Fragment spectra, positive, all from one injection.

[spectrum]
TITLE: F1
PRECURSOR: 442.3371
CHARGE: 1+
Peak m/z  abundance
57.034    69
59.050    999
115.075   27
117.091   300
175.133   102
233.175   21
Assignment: [M+NH4]+ of C21H44O8, probably PPG (7), CC(O)COC(C)COC(C)COC(C)COC(C)COC(C)COC(C)CO. Class: Organooxygen compounds. tR 4.3 min.
Annotated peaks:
- m/z 57.034 C3H5O+
- m/z 59.050 C3H7O+
- m/z 117.091 C6H13O2+
- m/z 175.133 C9H19O3+
Ranked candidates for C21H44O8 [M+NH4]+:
- PPG (7), CC(O)COC(C)COC(C)COC(C)COC(C)COC(C)COC(C)CO (85%)
- CC(O)COCC(C)OCC(C)OCC(C)OCC(C)OCC(C)OCC(C)O (3%)
- none of these (12%)

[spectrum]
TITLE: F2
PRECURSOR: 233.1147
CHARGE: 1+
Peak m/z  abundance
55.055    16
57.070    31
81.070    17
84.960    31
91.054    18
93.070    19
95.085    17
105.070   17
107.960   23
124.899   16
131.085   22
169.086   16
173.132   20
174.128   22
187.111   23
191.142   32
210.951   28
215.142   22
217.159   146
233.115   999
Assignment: Tentative composition C12H18NaO3+. This ion alone may not settle the call. tR 4.2 min.

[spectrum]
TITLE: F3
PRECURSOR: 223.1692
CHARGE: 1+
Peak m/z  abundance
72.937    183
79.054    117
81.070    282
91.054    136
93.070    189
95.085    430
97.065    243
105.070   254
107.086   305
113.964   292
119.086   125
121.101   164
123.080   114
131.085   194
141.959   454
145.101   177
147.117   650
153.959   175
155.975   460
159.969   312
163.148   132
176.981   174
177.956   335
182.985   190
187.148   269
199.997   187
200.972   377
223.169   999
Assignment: Tentative composition C14H23O2+. tR 4.2 min.
Annotated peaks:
- m/z 79.054 C6H7+
- m/z 81.070 C6H9+
- m/z 91.054 C7H7+
- m/z 93.070 C7H9+
- m/z 95.085 C7H11+
- m/z 97.065 C6H9O+
- m/z 105.070 C8H9+
- m/z 107.086 C8H11+
- m/z 119.086 C9H11+
- m/z 121.101 C9H13+
- m/z 123.080 C8H11O+
- m/z 145.101 C11H13+ (C3H10O2 lost)
- m/z 147.117 C11H15+ (C3H8O2 lost)
- m/z 163.148 C12H19+ (C2H4O2 lost)
- m/z 187.148 C14H19+ (2 H2O lost)
- m/z 223.169 C14H23O2+ precursor

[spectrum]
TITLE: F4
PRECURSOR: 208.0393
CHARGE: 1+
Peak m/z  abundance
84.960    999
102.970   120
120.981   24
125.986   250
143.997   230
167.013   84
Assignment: Probably not a sample metabolite as such: calcium adduct ion, CaC7H10N3O2+. tR 4.2 min.

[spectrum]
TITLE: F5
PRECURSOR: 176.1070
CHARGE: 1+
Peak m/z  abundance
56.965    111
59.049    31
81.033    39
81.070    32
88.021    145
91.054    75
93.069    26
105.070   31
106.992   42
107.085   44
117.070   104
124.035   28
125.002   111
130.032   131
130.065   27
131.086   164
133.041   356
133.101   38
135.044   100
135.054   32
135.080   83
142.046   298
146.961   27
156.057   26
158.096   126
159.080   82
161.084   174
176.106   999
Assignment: Tentative composition C11H14NO+. tR 4.2 min.

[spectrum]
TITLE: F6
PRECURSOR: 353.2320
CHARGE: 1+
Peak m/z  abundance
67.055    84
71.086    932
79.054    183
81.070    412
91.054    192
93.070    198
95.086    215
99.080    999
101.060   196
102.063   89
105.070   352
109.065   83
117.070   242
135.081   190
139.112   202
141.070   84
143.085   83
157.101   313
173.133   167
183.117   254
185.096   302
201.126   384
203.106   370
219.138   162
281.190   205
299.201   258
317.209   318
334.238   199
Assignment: Ion C20H33O5+, likely [M+H]+ of C20H32O5; structure open. tR 4.3 min.
Annotated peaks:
- m/z 67.055 C5H7+
- m/z 71.086 C5H11+
- m/z 79.054 C6H7+
- m/z 81.070 C6H9+
- m/z 91.054 C7H7+
- m/z 93.070 C7H9+
- m/z 95.086 C7H11+
- m/z 99.080 C6H11O+
- m/z 101.060 C5H9O2+
- m/z 105.070 C8H9+
- m/z 109.065 C7H9O+
- m/z 117.070 C9H9+
- m/z 135.081 C9H11O+
- m/z 139.112 C9H15O+
- m/z 141.070 C11H9+
- m/z 143.085 C11H11+
- m/z 157.101 C12H13+
- m/z 173.133 C13H17+
- m/z 183.117 C14H15+
- m/z 185.096 C13H13O+
- m/z 219.138 C14H19O2+
- m/z 281.190 C20H25O+ (H8O4 lost)
- m/z 299.201 C20H27O2+ (3 H2O lost)
Ranked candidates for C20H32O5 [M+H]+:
- 13,14-dihydro-15-keto Prostaglandin E2, CCCCCC(=O)CCC1C(O)CC(=O)C1CC=CCCCC(=O)O (30%)
- none of these (70%)

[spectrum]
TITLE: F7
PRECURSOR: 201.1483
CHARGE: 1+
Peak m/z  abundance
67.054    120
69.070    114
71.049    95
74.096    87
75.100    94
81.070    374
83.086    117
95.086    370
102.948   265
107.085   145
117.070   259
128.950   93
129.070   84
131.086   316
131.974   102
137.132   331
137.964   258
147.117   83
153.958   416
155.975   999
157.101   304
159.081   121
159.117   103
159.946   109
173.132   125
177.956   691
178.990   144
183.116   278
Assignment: Ion C11H21O3+, likely [M+H]+ of C11H20O3; structure open. tR 4.3 min.

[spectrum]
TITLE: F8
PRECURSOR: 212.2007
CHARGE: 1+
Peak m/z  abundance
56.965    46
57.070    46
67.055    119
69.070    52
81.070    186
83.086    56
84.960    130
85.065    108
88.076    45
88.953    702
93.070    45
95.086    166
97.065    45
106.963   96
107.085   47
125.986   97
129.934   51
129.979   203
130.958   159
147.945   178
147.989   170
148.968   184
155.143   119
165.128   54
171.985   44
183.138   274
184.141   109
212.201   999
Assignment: Tentative composition C13H26NO+. This spectrum alone may not be enough to confirm it. Much of the strong signal is not assigned to this ion. tR 4.2 min.

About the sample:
Sample origin: Mus musculus
Acquired on: Q Exactive
Preparation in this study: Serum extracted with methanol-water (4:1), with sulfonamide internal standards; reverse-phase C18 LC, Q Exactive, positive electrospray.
Extract: methanol-water (4:1)
Strain: C57BL/6N
Treatment: control (no sleep deprivation)
Method: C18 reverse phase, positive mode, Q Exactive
Health: healthy
Material: serum
Data set: ONR Primary - plasma
Tags: sleep, GNPS, plasma, metabolomics
